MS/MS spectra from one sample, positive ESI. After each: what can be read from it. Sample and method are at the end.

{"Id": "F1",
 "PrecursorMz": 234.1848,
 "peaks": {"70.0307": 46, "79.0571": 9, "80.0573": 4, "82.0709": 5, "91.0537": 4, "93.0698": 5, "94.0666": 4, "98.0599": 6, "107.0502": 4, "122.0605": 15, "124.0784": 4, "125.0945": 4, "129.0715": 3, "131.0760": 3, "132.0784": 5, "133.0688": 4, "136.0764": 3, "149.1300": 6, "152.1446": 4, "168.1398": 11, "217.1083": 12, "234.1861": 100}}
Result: Ion formula probably C15H24NO+. Elutes at 1.2 min.

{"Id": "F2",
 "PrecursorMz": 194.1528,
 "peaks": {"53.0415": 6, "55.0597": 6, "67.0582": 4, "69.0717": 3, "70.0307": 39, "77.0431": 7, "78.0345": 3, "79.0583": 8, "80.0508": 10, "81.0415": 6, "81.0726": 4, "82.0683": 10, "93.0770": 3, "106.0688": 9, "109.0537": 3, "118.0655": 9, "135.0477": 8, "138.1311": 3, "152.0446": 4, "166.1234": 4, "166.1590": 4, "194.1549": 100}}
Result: Ion formula probably C12H20NO+. May be an in-source fragment. Elutes at 0.8 min.

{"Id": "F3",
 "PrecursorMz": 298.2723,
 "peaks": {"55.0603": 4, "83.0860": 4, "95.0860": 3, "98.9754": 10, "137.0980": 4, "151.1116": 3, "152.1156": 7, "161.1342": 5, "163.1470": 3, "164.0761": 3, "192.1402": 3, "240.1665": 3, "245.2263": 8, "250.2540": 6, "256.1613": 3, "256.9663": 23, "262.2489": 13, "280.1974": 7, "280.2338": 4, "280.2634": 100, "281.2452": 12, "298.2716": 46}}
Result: Ion formula probably C18H36NO2+. Elutes at 1.4 min.

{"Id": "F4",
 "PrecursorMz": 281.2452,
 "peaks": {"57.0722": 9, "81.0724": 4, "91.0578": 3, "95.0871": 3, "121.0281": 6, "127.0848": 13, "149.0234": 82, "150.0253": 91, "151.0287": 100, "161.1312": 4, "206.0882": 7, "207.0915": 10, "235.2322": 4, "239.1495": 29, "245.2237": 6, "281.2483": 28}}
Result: Ion formula probably C18H33O2+. A better scan would help confirm this. Much of the strong signal is not assigned to this ion. Elutes at 1.2 min.

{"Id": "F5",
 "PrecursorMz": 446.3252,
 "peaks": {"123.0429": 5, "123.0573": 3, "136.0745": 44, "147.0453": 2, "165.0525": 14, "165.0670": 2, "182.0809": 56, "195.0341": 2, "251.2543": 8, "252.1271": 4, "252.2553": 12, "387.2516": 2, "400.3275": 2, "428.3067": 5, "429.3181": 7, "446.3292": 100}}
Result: Ion formula probably C27H44NO4+. A better scan would help confirm this. Elutes at 1.2 min.

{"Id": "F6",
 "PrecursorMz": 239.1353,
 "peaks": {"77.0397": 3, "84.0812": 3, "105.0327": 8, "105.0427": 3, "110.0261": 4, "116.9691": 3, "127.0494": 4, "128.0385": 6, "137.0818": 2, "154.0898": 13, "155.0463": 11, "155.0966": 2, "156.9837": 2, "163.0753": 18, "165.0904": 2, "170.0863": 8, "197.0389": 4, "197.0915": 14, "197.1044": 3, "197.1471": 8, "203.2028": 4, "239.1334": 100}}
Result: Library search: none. Formula: undetermined. By mass alone: 84.0812 C5H10N+. Commonly read as 84.0812 (lysine or pipecolate immonium), though other structures fit. Elutes at 1.0 min.

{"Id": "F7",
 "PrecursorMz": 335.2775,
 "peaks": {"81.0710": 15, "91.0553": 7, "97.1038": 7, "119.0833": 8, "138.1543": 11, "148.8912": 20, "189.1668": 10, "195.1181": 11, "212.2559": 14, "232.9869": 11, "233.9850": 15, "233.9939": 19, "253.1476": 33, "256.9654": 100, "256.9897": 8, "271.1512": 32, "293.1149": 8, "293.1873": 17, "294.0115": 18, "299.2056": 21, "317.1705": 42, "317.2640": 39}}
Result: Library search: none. Formula: undetermined. By mass alone: 91.0553 C7H7+. Elutes at 1.1 min.

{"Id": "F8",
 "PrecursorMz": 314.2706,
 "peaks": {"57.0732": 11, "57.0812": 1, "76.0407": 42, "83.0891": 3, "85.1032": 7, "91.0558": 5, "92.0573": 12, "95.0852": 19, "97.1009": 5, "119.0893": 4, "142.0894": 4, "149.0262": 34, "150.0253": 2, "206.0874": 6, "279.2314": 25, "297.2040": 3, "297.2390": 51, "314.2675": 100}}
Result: Peaks explained: 279.2314 C18H31O2+, 97.1009 C7H13+, 95.0852 C7H11+. Ion formula probably C18H36NO3+. Elutes at 1.2 min.

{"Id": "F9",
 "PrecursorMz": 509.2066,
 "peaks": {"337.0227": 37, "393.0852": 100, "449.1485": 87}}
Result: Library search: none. Candidate ion formulas, none certain: C22H39O9P2+ (score 0.23, explains 100%). Elutes at 1.0 min.

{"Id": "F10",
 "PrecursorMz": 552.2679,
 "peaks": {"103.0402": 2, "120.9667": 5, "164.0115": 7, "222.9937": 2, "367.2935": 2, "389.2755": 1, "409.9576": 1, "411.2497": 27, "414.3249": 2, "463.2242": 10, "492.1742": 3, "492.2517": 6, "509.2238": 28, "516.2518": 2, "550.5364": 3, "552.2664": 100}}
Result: Likely formula C26H44NO8P ([M+Na]+, ion C26H44NNaO8P+). Likely class: Glycerophospholipids. Elutes at 1.4 min.
Ranked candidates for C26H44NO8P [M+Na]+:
- CCCCCC=CCC=CCC=CCC=CCCCC(=O)OC(COC=O)COP(=O)(O)OCCN (in silico): 0.14
- CCCCCC=CCC=CCC=CCC=CCCCC(=O)OCC(COP(=O)(O)OCCN)OC=O (in silico): 0.06
- something else: 0.80

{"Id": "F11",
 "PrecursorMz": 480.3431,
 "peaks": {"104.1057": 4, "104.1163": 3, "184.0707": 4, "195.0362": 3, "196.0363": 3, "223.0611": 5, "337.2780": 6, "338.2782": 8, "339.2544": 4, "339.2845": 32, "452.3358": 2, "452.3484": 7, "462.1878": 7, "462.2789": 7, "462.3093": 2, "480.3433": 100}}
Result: Ion formula probably C24H51NO6P+. The call may need more than this one scan. Elutes at 1.4 min.

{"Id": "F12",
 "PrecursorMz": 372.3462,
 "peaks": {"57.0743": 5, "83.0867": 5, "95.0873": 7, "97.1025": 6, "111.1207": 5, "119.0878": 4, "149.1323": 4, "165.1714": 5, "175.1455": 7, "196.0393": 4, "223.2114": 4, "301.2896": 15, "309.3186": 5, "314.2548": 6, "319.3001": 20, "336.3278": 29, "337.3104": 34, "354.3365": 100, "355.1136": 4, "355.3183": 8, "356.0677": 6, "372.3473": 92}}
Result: Likely formula C22H45NO3 ([M+H]+, ion C22H46NO3+). Elutes at 1.3 min.

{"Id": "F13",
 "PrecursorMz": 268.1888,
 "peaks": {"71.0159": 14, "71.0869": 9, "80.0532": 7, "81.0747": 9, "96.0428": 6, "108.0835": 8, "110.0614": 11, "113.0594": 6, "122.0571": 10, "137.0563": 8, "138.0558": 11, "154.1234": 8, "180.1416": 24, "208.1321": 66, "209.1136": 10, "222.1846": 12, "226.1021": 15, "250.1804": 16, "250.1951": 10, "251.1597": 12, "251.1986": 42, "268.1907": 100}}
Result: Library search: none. Formula: undetermined. Neutral losses: CH2O2 to 222.1846. Elutes at 0.6 min.

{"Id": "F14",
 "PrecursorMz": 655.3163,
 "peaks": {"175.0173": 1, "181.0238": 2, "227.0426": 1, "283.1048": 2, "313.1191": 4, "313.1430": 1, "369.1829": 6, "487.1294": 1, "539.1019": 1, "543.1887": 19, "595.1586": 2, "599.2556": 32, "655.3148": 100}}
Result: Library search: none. Candidate ion formulas, none certain: C40H44N2NaO5+ (score 0.18, explains 87%). Neutral losses: C4H8 to 599.2556. Elutes at 1.3 min.

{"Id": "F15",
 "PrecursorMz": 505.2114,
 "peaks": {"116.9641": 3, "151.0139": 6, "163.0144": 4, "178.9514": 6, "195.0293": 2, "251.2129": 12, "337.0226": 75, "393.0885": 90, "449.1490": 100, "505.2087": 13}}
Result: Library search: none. Candidate ion formulas, none certain: C32H29N2O4+ (score 0.13, explains 86%). Neutral losses: C4H8 to 449.1490. Elutes at 0.9 min.

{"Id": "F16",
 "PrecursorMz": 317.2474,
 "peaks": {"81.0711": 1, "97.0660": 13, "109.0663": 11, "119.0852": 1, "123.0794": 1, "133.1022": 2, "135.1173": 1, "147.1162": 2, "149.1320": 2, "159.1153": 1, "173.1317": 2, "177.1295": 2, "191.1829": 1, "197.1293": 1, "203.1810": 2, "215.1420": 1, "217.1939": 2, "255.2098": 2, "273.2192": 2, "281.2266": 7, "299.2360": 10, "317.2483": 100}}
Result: The ion is C21H33O2+. Elutes at 0.7 min.

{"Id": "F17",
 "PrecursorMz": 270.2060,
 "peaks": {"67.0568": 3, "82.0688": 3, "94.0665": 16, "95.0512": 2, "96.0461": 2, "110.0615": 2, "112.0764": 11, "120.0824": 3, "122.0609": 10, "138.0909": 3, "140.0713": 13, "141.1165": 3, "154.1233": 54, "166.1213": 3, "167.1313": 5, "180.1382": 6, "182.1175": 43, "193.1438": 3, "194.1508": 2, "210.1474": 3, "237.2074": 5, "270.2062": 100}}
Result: Assigned ions: 182.1175 C10H16NO2+, 154.1233 C9H16NO+. Ion formula probably C15H28NO3+. Elutes at 0.8 min.

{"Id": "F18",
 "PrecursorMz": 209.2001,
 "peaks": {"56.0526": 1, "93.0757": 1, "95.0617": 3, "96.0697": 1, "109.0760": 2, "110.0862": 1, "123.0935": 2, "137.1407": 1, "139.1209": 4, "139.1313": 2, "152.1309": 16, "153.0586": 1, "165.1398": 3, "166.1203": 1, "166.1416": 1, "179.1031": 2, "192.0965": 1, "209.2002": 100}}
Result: The ion is C13H25N2+. Likely class: Azoles. A better scan would help confirm this. Elutes at 0.7 min.
Ranked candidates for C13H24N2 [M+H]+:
- 2,5-dipentyl-1H-imidazole, CCCCCc1cnc(CCCCC)[nH]1: 0.06
- 4,5-dipentyl-1H-imidazole, CCCCCc1nc[nH]c1CCCCC: 0.05
- something else: 0.89

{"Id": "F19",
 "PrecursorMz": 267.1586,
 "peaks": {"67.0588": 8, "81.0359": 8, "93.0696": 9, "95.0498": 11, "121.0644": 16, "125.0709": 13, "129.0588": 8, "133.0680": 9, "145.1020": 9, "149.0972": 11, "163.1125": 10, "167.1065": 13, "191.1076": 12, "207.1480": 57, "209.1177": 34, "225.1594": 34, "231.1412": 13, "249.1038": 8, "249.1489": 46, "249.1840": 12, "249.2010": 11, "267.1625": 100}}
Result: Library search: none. Formula: undetermined. Neutral losses: H2O to 249.1489. By mass alone: 163.1125 C11H15O+, 149.0972 C10H13O+, 145.1020 C11H13+, 95.0498 C6H7O+, 93.0696 C7H9+. Elutes at 0.5 min.

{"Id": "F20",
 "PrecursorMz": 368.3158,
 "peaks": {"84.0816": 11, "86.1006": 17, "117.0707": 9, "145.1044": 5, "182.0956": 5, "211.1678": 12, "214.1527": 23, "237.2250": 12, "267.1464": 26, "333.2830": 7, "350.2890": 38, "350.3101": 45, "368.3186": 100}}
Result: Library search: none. Formula: undetermined. By mass alone: 117.0707 C9H9+, 84.0816 C5H10N+. Commonly read as 84.0816 (lysine or pipecolate immonium), though other structures fit. Elutes at 1.3 min.

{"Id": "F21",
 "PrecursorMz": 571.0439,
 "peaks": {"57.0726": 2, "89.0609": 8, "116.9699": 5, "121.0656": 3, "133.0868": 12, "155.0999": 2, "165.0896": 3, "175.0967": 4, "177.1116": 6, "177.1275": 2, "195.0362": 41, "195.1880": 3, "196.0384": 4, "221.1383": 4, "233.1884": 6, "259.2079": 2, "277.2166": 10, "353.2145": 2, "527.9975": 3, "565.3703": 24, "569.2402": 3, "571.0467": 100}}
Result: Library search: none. Formula: undetermined. By mass alone: 133.0868 C6H13O3+, 121.0656 C8H9O+. Commonly read as 133.0868 (polyethylene glycol unit), though other structures fit. Elutes at 0.6 min.

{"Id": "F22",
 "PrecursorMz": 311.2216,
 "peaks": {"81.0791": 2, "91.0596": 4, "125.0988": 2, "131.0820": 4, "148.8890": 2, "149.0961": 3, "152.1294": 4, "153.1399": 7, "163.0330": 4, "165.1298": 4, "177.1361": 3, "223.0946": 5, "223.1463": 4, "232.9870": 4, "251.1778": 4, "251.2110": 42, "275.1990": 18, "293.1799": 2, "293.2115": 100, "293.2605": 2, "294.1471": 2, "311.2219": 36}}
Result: Tentatively the lipid FA 18:3;O2 (C18H30O4, [M+H]+). Elutes at 0.6 min.

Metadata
Species named by the depositors: Homo sapiens/Rattus norvegicus
Study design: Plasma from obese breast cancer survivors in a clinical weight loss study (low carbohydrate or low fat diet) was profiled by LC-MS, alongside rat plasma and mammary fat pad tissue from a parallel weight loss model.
Method: QTOF positive mode
Dataset: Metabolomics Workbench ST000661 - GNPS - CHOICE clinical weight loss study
